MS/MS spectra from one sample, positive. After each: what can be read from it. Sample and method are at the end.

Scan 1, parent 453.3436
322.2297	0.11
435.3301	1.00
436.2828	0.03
Ion formula C24H45N4O4+; adduct and structure open. A better scan would help confirm this. tR 220 s.

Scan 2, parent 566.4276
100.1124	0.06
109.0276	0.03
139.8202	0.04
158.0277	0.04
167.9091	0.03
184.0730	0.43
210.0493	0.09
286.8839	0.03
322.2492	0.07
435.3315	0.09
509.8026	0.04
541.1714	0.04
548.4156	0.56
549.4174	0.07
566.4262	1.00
Neutral losses: H2O to 548.4156. Low-mass fragments fit 100.1124 C6H14N+. tR 233 s.

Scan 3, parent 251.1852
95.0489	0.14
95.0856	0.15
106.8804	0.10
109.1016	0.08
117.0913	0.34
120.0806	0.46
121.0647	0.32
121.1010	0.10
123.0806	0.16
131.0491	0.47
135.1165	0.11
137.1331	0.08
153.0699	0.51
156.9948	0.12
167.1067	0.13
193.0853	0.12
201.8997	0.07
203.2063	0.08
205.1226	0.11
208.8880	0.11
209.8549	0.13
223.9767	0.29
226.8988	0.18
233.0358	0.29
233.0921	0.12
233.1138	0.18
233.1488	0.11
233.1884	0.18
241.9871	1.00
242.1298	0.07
Low-mass fragments fit 137.1331 C10H17+, 120.0806 C8H10N+, 117.0913 C6H13O2+, 109.1016 C8H13+. Possible markers: 120.0806 (phenylalanine immonium). tR 249 s.

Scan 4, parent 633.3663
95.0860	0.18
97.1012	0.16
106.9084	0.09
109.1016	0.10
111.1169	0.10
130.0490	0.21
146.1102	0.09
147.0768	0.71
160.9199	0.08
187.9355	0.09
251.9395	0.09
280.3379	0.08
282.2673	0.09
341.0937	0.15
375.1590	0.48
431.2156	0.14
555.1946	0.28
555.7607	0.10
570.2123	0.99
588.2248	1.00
Low-mass fragments fit 130.0490 C5H8NO3+, 111.1169 C8H15+, 109.1016 C8H13+, 97.1012 C7H13+, 95.0860 C7H11+. tR 173 s.

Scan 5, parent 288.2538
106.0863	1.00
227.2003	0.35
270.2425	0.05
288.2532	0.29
Likely Lauryl diethanolamide, CCCCCCCCCCCC(=O)N(CCO)CCO or a close isomer (C16H33NO3, [M+H]+). Likely class: Fatty Acyls. tR 188 s.
Possible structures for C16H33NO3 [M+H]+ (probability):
  0.43 Lauryl diethanolamide, CCCCCCCCCCCC(=O)N(CCO)CCO
  0.57 something else
Peak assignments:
  106.0863 = C4H12NO2+
  227.2003 = C14H27O2+ (loss of C2H7NO)
  270.2425 = C16H32NO2+ (loss of H2O)
  288.2532 = C16H34NO3+ (precursor)

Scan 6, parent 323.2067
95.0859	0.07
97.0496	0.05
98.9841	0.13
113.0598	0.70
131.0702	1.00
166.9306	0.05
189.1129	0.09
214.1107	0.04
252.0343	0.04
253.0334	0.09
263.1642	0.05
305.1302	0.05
Formula candidates: C15H31O7+, score 0.61. The first would be C15H30O7 as [M+H]+. Assuming C15H31O7+: fragment formulas: 189.1129 C9H17O4+, 131.0702 C6H11O3+, 113.0598 C6H9O2+, 95.0859 C7H11+. tR 252 s.

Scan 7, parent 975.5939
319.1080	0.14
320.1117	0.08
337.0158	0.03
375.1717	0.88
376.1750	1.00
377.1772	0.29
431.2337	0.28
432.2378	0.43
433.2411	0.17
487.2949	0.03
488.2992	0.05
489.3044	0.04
Ion formula probably C58H87O8P2+. The selected precursor is its M+2 isotope peak. tR 168 s.

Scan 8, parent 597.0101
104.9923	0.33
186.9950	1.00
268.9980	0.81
Likely salt cluster ion: C14H21O14Na8+. tR 196 s.

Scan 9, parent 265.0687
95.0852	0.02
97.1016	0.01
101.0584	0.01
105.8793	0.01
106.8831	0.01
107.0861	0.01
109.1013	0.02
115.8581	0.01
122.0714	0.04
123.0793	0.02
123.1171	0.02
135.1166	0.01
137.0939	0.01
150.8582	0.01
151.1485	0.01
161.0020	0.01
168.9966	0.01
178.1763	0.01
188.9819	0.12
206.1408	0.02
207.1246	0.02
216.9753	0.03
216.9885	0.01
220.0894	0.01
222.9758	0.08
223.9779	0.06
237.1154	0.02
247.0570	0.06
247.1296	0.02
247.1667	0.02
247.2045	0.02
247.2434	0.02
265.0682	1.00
Neutral losses: H2O to 247.0570. Low-mass fragments fit 109.1013 C8H13+, 107.0861 C8H11+, 97.1016 C7H13+, 95.0852 C7H11+. tR 239 s.

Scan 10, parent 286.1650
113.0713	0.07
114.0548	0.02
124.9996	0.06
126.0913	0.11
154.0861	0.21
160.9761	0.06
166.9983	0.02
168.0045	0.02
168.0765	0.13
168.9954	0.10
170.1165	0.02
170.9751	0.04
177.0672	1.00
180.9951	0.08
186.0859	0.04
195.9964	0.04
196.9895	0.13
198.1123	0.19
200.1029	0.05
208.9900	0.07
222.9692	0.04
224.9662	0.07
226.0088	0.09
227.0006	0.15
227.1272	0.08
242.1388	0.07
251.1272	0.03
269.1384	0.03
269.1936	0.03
Low-mass fragments fit 113.0713 C5H9N2O+. tR 248 s.

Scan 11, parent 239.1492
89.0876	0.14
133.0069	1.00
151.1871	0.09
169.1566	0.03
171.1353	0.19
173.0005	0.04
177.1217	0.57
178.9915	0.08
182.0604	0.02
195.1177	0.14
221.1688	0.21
Ion formula C10H23O6+; adduct and structure open. A better scan would help confirm this. Some main peaks are unassigned, so the spectrum may be mixed. tR 191 s.

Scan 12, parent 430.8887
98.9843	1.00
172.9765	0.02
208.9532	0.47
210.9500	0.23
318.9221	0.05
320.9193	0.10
Reads as inorganic or metal-containing ion. tR 203 s.

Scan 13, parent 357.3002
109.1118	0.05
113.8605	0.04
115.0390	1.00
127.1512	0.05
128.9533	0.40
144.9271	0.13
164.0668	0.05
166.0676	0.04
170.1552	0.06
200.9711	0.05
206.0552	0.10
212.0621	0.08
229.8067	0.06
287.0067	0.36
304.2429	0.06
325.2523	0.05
Ion C21H41O4+, likely [M+H]+ of C21H40O4; structure open. A better scan would help confirm this. tR 205 s.
Peak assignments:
  115.0390 = C5H7O3+

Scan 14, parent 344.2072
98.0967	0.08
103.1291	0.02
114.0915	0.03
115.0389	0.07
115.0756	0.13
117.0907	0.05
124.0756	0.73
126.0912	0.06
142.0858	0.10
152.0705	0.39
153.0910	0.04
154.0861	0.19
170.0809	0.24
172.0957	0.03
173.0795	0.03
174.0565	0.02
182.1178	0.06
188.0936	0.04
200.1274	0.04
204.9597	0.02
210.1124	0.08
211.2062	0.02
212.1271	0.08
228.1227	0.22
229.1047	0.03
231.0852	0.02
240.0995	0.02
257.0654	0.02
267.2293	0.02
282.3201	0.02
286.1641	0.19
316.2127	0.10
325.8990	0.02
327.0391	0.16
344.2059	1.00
Ion formula probably C17H30NO6+. tR 253 s.
Peak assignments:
  98.0967 = C6H12N+
  115.0389 = C5H7O3+
  115.0756 = C6H11O2+
  117.0907 = C6H13O2+
  124.0756 = C7H10NO+
  126.0912 = C7H12NO+
  142.0858 = C7H12NO2+
  152.0705 = C8H10NO2+
  153.0910 = C9H13O2+
  154.0861 = C8H12NO2+
  170.0809 = C8H12NO3+
  182.1178 = C10H16NO2+
  200.1274 = C10H18NO3+
  210.1124 = C11H16NO3+
  212.1271 = C11H18NO3+
  228.1227 = C11H18NO4+
  286.1641 = C14H24NO5+ (loss of C3H6O)
  316.2127 = C16H30NO5+ (loss of CO)
  344.2059 = C17H30NO6+ (precursor)

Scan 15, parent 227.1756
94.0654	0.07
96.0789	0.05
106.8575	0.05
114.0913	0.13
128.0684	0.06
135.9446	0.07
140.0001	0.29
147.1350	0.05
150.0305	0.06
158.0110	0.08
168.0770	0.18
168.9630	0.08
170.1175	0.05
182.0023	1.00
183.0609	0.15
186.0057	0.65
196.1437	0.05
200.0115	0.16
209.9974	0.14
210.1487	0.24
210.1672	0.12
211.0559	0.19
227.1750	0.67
Ion formula probably C12H23N2O2+. A better scan would help confirm this. Some main peaks are unassigned, so the spectrum may be mixed. tR 227 s.

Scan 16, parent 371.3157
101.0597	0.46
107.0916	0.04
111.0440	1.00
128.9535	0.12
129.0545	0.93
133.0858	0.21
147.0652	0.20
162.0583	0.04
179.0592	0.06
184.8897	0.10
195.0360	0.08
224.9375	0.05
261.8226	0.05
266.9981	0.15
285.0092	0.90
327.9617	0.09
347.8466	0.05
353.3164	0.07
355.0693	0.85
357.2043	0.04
Tentatively Di(2-ethylhexyl) adipate, CCCCC(CC)COC(=O)CCCCC(=O)OCC(CC)CCCC (C22H42O4, [M+H]+). Likely class: Fatty Acyls. A better scan would help confirm this. tR 210 s.
Possible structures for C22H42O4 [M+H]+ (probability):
  0.63 Di(2-ethylhexyl) adipate, CCCCC(CC)COC(=O)CCCCC(=O)OCC(CC)CCCC
  0.08 Dioctyl adipate, CCCCCCCCOC(=O)CCCCC(=O)OCCCCCCCC
  0.29 something else
Peak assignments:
  101.0597 = C5H9O2+
  111.0440 = C6H7O2+
  129.0545 = C6H9O3+
  147.0652 = C6H11O4+

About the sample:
Source: Homo sapiens
Acquired on: LTQ Orbitrap Velos
Preparation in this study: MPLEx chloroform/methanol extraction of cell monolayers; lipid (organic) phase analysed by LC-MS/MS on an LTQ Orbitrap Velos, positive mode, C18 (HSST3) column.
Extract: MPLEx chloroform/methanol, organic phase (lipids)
Strain: Calu-3
Material: cultured lung cells, lipid extract
Method: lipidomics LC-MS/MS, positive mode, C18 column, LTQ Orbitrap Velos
Treatment: pandemic H1N1 influenza virus (Cal04)
Time: 12 h
Data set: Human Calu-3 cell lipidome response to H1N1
Keywords: omics, lipidomics, H7N9
